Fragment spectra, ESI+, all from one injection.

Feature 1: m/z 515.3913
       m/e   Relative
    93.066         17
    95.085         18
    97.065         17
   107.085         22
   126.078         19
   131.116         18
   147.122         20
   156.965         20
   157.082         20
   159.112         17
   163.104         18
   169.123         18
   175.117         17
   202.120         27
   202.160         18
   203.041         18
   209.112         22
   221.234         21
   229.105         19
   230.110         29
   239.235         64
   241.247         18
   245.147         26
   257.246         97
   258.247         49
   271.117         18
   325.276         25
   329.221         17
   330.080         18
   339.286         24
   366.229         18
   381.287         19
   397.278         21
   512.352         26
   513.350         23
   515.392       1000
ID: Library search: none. No confident formula. Fragments with one fitting formula: 107.085 C8H11+, 95.085 C7H11+. Retention 431 s.

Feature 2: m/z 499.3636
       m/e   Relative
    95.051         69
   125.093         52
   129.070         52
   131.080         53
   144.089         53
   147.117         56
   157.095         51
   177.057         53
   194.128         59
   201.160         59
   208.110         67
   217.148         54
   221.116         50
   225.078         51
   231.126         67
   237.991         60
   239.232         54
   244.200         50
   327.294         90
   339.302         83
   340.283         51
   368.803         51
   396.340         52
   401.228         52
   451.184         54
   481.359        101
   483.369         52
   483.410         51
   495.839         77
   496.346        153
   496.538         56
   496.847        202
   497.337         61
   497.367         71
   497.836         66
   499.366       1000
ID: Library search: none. No confident formula. Fragments with one fitting formula: 147.117 C11H15+, 129.070 C10H9+. Retention 444 s.

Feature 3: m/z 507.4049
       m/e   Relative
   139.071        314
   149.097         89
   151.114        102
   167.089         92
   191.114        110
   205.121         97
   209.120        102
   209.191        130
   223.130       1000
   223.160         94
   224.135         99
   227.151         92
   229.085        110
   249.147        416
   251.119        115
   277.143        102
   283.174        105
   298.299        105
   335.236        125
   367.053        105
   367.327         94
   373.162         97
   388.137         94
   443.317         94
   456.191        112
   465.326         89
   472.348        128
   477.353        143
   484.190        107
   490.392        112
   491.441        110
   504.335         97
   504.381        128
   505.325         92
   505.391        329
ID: Best ion formula, uncertain: C31H55O5+. Some main peaks are unassigned, so the spectrum may be mixed. Retention 481 s.

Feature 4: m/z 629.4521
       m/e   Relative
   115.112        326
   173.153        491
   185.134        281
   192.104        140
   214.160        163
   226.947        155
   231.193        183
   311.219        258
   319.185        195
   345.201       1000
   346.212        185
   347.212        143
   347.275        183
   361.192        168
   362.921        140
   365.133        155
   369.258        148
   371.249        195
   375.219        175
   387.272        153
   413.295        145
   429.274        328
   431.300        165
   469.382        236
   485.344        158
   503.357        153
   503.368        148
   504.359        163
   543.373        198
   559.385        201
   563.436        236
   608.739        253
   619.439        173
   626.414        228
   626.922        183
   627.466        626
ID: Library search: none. No confident formula. Fragments with one fitting formula: 115.112 C7H15O+. Retention 502 s.

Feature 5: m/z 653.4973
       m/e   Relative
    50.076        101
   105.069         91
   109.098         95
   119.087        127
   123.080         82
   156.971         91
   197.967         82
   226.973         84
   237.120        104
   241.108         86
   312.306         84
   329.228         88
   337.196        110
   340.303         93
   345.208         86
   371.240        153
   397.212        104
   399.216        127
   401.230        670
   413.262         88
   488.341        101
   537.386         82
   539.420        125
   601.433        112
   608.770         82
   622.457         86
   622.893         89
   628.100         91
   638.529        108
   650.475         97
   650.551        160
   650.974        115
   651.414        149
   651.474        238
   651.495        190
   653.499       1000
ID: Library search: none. No confident formula. Mass differences fit CH5N to 622.457. Fragments with one fitting formula: 105.069 C8H9+. Retention 511 s.

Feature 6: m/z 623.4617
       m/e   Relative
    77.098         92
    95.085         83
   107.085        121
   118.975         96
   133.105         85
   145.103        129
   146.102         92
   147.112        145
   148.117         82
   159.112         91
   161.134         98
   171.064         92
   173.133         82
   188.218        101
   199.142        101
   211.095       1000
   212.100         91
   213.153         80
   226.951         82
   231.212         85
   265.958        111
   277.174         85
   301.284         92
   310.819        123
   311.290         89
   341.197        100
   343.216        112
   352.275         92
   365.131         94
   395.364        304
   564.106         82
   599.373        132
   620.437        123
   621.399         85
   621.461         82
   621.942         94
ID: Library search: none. No confident formula. Fragments with one fitting formula: 173.133 C13H17+, 147.112 C6H15N2O2+, 95.085 C7H11+. Retention 535 s.

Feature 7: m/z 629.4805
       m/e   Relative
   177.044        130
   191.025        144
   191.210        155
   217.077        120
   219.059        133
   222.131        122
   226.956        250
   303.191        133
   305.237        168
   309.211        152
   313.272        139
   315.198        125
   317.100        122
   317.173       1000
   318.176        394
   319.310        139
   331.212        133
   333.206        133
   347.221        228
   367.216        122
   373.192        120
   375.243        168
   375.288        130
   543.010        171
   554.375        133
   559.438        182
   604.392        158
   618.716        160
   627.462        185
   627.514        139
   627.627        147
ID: Best ion formula, uncertain: C39H65O6+. This scan alone may not settle the call. Retention 553 s.

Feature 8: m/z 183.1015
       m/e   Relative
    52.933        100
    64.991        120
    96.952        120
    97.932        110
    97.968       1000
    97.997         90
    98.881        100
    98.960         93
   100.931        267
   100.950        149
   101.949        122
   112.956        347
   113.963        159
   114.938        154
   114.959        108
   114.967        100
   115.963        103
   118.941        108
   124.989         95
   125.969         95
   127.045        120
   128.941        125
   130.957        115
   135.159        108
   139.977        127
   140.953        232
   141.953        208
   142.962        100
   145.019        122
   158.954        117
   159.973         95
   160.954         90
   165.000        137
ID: Best ion formula, uncertain: C10H15O3+. Some main peaks are unassigned, so the spectrum may be mixed. Retention 591 s.

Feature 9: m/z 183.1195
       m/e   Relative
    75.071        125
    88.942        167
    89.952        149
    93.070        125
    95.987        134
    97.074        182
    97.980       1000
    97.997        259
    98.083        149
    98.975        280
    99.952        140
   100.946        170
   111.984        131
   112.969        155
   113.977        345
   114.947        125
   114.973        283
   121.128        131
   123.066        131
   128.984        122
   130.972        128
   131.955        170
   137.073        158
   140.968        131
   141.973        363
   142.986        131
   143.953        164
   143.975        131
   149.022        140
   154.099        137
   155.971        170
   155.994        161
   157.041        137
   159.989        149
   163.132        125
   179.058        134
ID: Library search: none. No confident formula. Fragments with one fitting formula: 93.070 C7H9+. Retention 601 s.

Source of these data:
Species named by the depositors: Homo sapiens
MS platform: maXis
Study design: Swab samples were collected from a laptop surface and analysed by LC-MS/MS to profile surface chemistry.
Preparation in this study: Swabs of laptop surface extracted and analysed by LC-MS/MS on a Bruker maXis instrument.
Setting: laptop surface
Material: laptop surface swab
Title: laptop v3
Accession: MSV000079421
